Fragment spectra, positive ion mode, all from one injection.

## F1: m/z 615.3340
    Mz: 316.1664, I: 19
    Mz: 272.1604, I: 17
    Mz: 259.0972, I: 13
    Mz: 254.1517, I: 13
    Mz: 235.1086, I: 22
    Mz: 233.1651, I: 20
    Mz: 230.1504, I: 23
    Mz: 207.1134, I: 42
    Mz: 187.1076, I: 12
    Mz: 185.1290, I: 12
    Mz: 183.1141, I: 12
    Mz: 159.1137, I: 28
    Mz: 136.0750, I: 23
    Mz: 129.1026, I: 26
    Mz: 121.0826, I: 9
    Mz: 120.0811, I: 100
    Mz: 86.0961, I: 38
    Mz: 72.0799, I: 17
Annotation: Low-mass fragments fit 129.1026 C6H13N2O+, 120.0811 C8H10N+, 86.0961 C5H12N+. tR 4.8 min.

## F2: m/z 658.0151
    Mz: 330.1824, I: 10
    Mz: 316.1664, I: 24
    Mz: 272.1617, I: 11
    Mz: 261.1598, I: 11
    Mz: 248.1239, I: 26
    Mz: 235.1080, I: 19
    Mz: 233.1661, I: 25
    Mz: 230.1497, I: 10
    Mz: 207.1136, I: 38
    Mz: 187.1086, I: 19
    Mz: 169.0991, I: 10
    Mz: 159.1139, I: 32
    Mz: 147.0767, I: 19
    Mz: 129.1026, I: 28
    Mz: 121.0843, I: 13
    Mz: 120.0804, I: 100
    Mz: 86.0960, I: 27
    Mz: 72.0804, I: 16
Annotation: Low-mass fragments fit 147.0767 C5H11N2O3+, 129.1026 C6H13N2O+, 120.0804 C8H10N+, 86.0960 C5H12N+, 72.0804 C4H10N+. tR 4.7 min.

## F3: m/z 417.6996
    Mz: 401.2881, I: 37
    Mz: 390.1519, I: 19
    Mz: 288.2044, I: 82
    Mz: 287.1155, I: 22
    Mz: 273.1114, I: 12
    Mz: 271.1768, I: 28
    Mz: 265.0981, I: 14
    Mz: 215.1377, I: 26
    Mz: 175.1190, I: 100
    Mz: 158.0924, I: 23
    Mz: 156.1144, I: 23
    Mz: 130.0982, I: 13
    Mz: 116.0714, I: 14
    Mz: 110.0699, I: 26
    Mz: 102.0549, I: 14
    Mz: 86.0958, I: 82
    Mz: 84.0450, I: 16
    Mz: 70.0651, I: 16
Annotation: Low-mass fragments fit 158.0924 C6H12N3O2+, 116.0714 C5H10NO2+, 102.0549 C4H8NO2+, 86.0958 C5H12N+, 84.0450 C4H6NO+, 70.0651 C4H8N+. tR 4.5 min.

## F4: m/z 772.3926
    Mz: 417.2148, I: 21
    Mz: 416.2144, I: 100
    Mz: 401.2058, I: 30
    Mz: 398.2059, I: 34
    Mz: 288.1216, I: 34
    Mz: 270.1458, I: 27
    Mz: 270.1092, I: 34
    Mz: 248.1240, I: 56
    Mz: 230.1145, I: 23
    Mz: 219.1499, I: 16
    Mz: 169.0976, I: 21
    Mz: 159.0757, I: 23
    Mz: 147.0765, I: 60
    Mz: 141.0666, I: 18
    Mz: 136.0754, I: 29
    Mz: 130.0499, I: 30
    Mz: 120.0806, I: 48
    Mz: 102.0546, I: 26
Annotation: Low-mass fragments fit 159.0757 C6H11N2O3+, 147.0765 C5H11N2O3+, 130.0499 C5H8NO3+, 120.0806 C8H10N+, 102.0546 C4H8NO2+. tR 5.5 min.

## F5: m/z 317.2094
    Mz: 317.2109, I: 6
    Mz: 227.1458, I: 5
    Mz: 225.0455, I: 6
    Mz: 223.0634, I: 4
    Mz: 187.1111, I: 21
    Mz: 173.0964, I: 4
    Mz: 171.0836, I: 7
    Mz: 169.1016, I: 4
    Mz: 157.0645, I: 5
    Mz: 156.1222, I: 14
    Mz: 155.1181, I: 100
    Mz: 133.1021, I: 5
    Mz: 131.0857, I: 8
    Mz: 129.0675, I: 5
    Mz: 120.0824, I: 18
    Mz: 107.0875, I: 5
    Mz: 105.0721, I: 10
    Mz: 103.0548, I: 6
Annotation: Low-mass fragments fit 155.1181 C8H15N2O+, 131.0857 C10H11+, 103.0548 C8H7+. tR 6.8 min.

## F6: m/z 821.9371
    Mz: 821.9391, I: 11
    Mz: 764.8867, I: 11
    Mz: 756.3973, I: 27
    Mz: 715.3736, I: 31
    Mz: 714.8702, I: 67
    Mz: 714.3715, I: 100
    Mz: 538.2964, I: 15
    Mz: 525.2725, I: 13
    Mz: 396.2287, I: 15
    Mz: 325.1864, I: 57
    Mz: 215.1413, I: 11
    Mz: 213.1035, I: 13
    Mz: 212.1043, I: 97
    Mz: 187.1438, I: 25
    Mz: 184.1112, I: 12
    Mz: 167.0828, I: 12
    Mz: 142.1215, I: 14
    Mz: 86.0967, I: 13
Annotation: Low-mass fragments fit 86.0967 C5H12N+. tR 4.9 min.

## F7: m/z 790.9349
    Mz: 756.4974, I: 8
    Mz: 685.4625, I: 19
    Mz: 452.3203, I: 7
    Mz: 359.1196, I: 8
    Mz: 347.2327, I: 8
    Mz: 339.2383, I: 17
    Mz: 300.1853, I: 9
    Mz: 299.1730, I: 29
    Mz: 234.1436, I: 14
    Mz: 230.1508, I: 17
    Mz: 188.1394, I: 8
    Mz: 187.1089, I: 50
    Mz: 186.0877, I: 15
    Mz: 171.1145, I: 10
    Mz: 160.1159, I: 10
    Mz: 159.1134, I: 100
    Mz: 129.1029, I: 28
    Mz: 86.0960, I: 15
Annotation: Low-mass fragments fit 129.1029 C6H13N2O+, 86.0960 C5H12N+. tR 4.6 min.

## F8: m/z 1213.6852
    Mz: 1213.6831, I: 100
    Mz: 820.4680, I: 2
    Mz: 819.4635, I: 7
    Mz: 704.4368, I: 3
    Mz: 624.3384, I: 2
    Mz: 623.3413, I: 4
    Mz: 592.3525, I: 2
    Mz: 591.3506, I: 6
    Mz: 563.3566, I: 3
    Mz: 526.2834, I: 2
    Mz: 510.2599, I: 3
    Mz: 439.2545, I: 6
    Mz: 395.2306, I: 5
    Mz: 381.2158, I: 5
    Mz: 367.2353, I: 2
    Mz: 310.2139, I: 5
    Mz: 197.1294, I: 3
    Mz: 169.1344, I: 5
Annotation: Low-mass fragments fit 169.1344 C9H17N2O+. tR 5.1 min.

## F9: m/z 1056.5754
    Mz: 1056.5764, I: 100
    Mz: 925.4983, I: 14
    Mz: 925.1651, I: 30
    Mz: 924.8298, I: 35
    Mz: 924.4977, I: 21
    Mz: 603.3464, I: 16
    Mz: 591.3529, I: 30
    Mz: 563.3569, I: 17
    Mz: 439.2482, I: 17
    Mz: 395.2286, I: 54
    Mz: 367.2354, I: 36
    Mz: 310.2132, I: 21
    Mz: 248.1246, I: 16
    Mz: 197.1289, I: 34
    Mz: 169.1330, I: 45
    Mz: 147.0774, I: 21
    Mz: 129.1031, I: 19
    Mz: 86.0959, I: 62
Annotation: Low-mass fragments fit 129.1031 C6H13N2O+, 86.0959 C5H12N+. tR 6.0 min.

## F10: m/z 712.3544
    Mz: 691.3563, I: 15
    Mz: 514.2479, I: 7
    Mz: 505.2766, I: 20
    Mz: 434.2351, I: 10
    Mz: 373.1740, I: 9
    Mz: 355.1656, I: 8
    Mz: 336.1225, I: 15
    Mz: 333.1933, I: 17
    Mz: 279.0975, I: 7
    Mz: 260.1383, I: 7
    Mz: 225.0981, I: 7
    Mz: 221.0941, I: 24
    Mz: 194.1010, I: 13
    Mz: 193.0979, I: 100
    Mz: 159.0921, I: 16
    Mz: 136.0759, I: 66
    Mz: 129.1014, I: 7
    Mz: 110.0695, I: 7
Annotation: Low-mass fragments fit 159.0921 C10H11N2+, 136.0759 C8H10NO+. tR 4.4 min.

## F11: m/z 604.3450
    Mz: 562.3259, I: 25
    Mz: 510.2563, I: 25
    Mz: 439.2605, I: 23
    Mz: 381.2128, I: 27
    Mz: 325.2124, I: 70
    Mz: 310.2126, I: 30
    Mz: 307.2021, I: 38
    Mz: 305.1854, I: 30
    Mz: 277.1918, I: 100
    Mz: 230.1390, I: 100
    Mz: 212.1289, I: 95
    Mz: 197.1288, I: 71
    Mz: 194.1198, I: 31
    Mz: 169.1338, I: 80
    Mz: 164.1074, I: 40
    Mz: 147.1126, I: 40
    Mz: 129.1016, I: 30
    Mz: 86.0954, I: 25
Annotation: Low-mass fragments fit 169.1338 C9H17N2O+, 164.1074 C10H14NO+, 147.1126 C6H15N2O2+. tR 4.4 min.

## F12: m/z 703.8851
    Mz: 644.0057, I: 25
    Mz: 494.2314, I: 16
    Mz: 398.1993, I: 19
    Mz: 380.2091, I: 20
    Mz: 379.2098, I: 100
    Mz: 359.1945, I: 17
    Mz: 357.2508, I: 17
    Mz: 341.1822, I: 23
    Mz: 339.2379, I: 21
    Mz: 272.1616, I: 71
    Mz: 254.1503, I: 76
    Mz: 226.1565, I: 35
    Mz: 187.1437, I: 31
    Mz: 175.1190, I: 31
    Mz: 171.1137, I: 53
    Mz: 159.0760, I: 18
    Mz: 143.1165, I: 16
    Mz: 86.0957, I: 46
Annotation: Low-mass fragments fit 159.0760 C6H11N2O3+, 86.0957 C5H12N+. tR 4.3 min.

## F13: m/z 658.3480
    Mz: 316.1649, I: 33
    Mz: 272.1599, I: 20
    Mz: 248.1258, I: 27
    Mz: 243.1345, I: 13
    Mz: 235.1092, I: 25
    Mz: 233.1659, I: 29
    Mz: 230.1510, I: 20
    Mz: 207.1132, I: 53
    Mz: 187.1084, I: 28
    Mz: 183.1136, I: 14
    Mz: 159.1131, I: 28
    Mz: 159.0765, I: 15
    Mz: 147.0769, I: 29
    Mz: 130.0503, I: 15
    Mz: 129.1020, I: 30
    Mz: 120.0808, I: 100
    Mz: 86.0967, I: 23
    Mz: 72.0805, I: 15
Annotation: Low-mass fragments fit 159.1131 C7H15N2O2+, 159.0765 C6H11N2O3+, 130.0503 C5H8NO3+, 120.0808 C8H10N+, 86.0967 C5H12N+, 72.0805 C4H10N+. tR 4.7 min.

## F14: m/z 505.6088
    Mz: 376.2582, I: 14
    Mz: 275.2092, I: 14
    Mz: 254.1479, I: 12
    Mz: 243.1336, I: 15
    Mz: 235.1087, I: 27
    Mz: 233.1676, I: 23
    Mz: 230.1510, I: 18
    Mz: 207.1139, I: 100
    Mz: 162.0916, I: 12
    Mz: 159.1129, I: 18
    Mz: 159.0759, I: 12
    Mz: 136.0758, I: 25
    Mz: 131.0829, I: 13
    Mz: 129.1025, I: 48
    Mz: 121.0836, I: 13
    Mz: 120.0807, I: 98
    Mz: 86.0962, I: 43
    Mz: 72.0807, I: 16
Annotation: Low-mass fragments fit 159.1129 C7H15N2O2+, 159.0759 C6H11N2O3+, 136.0758 C8H10NO+, 129.1025 C6H13N2O+, 120.0807 C8H10N+, 86.0962 C5H12N+, 72.0807 C4H10N+. tR 4.5 min.

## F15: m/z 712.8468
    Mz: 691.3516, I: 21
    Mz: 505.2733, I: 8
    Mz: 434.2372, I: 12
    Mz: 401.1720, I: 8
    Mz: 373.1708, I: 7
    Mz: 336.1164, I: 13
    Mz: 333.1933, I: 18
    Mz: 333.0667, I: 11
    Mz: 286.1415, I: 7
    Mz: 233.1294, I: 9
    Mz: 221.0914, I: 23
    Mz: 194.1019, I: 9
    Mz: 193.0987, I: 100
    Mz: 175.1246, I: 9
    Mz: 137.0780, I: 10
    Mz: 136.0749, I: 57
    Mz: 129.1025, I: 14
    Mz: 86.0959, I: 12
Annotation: Low-mass fragments fit 129.1025 C6H13N2O+, 86.0959 C5H12N+. tR 4.4 min.

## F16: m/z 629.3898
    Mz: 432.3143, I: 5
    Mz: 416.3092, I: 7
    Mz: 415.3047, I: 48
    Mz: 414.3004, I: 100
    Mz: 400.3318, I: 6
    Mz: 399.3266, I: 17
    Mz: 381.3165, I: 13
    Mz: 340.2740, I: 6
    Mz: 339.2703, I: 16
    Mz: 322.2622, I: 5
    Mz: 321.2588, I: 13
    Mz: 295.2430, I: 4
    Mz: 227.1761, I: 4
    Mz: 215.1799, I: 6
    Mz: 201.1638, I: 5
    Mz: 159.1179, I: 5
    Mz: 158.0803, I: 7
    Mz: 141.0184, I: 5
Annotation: Ion formula probably C33H57O11+. This scan alone may not settle the call. tR 5.3 min.

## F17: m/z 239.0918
    Mz: 194.0902, I: 6
    Mz: 193.0866, I: 100, ion: C11H13O3+ (loss of CH2O2)
    Mz: 180.0747, I: 6
    Mz: 179.0703, I: 94, ion: C10H11O3+ (loss of C2H4O2)
    Mz: 178.0608, I: 8
    Mz: 175.0764, I: 13
    Mz: 166.0607, I: 5
    Mz: 165.0541, I: 43, ion: C9H9O3+ (loss of C3H6O2)
    Mz: 161.0588, I: 9, ion: C10H9O2+ (loss of C2H6O3)
    Mz: 151.0395, I: 7, ion: C8H7O3+ (loss of C4H8O2)
    Mz: 149.0959, I: 6, ion: C10H13O+ (loss of C2H2O4)
    Mz: 147.0815, I: 19
    Mz: 147.0444, I: 14, ion: C9H7O2+ (loss of C3H8O3)
    Mz: 135.0783, I: 4
    Mz: 133.0647, I: 11, ion: C9H9O+
    Mz: 119.0857, I: 8, ion: C9H11+
    Mz: 105.0710, I: 10
    Mz: 91.0534, I: 4
Annotation: C12H15O5+; most likely C12H14O5 as [M+H]+. No structure assigned. tR 4.6 min.
Structure candidates for C12H14O5 [M+H]+, most likely first: 3-carboxy-4-methyl-5-propylene-2-furanpropanoic acid, CC=Cc1oc(CCC(=O)O)c(C(=O)O)c1C, p=0.35 | 3,4-dimethyl-5-carboxyethyl-2-furanacrylic acid, Cc1c(C=CC(=O)O)oc(CCC(=O)O)c1C, p=0.05 | not listed, p=0.60

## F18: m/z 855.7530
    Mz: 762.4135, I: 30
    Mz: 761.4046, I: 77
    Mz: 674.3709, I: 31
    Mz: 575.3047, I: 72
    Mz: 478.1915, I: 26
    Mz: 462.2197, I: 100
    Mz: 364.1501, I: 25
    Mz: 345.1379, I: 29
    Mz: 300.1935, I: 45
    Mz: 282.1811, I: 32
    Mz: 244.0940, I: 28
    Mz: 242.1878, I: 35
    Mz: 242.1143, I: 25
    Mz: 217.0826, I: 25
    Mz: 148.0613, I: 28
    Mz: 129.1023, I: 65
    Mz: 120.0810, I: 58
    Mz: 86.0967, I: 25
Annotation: Low-mass fragments fit 129.1023 C6H13N2O+, 120.0810 C8H10N+, 86.0967 C5H12N+. tR 4.9 min.

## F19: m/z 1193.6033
    Mz: 945.5058, I: 5
    Mz: 944.4690, I: 6
    Mz: 815.4117, I: 5
    Mz: 703.3473, I: 3
    Mz: 702.3423, I: 8
    Mz: 685.3551, I: 3
    Mz: 571.3102, I: 6
    Mz: 544.2749, I: 9
    Mz: 472.2427, I: 5
    Mz: 418.2199, I: 4
    Mz: 417.2170, I: 25
    Mz: 416.2142, I: 100, ion: C31H28O+•
    Mz: 398.2049, I: 11
    Mz: 270.1457, I: 10
    Mz: 248.1246, I: 22
    Mz: 230.1154, I: 4
    Mz: 169.0976, I: 5
    Mz: 147.0768, I: 7
Annotation: A weak lead: LPI 18:2, C27H49O12P, [2M+H]+. Another ion of the same compound would help confirm this. tR 5.5 min.

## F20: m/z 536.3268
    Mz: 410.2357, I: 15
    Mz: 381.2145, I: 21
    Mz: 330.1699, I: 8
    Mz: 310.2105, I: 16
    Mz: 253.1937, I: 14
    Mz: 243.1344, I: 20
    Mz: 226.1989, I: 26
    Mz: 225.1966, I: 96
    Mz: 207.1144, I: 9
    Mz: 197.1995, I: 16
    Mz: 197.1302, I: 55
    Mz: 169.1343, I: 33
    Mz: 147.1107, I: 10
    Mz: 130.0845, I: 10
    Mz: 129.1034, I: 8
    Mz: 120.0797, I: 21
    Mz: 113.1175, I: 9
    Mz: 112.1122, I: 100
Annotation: Low-mass fragments fit 169.1343 C9H17N2O+, 112.1122 C7H14N+. tR 5.1 min.

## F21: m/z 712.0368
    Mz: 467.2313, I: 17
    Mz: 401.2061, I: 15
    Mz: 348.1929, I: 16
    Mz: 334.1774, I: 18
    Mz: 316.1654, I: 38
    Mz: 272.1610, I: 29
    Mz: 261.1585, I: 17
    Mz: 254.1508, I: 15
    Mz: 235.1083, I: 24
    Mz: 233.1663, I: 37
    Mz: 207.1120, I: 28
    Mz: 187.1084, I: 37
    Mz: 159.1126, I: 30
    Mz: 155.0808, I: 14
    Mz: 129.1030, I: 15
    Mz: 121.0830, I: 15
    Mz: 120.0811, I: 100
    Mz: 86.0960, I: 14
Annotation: Low-mass fragments fit 129.1030 C6H13N2O+, 120.0811 C8H10N+, 86.0960 C5H12N+. tR 4.7 min.

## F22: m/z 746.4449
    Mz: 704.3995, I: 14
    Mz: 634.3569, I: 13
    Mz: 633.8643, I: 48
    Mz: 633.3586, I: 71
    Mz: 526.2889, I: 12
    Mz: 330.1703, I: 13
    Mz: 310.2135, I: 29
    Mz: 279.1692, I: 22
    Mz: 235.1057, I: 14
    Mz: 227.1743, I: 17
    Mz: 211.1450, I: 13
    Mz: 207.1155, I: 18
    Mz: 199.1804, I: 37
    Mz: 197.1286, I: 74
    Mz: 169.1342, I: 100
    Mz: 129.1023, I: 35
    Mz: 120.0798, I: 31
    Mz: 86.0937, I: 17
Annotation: Low-mass fragments fit 169.1342 C9H17N2O+, 129.1023 C6H13N2O+. tR 5.2 min.

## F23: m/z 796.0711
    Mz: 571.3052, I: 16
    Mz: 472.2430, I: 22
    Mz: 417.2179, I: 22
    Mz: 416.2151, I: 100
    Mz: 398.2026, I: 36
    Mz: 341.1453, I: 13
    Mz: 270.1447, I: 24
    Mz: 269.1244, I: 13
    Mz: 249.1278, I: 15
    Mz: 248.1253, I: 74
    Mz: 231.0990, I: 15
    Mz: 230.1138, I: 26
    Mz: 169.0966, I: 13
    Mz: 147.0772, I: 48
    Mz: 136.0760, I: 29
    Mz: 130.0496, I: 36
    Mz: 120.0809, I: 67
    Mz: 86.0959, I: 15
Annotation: Low-mass fragments fit 136.0760 C8H10NO+, 130.0496 C5H8NO3+, 120.0809 C8H10N+, 86.0959 C5H12N+. tR 5.5 min.

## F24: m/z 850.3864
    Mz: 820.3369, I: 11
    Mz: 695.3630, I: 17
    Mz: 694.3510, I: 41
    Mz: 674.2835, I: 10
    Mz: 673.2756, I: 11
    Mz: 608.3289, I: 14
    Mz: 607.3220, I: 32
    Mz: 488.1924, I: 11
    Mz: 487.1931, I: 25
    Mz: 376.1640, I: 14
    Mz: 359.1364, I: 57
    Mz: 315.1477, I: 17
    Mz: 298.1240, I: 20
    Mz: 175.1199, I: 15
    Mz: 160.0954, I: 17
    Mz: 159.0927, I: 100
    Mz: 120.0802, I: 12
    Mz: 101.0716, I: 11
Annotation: Low-mass fragments fit 120.0802 C8H10N+, 101.0716 C4H9N2O+. tR 4.9 min.

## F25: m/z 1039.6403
    Mz: 1039.6418, I: 100, ion: precursor
    Mz: 909.5445, I: 14
    Mz: 908.5431, I: 31
    Mz: 856.5196, I: 18
    Mz: 855.5165, I: 50
    Mz: 796.4660, I: 21
    Mz: 795.4609, I: 47
    Mz: 777.4533, I: 34
    Mz: 724.4239, I: 18
    Mz: 682.3758, I: 21
    Mz: 611.3401, I: 24
    Mz: 593.3311, I: 18
    Mz: 581.3331, I: 22
    Mz: 498.2599, I: 17
    Mz: 481.2521, I: 12
    Mz: 480.2454, I: 19
    Mz: 397.2100, I: 24
    Mz: 284.1271, I: 38, ion: C17H18NO3+
Annotation: Ion formula probably C49H87N10O14+. tR 4.9 min.

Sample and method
Organism: Homo sapiens
Instrument: maXis
Study design: Human plasma from a cohort with HIV, AIDS and depression, plus healthy participants, was profiled to test a low-biomass untargeted metabolomics protocol. Groups are defined by health status, and extraction blanks are included.
Method: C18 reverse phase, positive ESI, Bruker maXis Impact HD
Extract: ethanol-water (9:1)
Material: blood plasma
Clinical group: HIV infection
Title: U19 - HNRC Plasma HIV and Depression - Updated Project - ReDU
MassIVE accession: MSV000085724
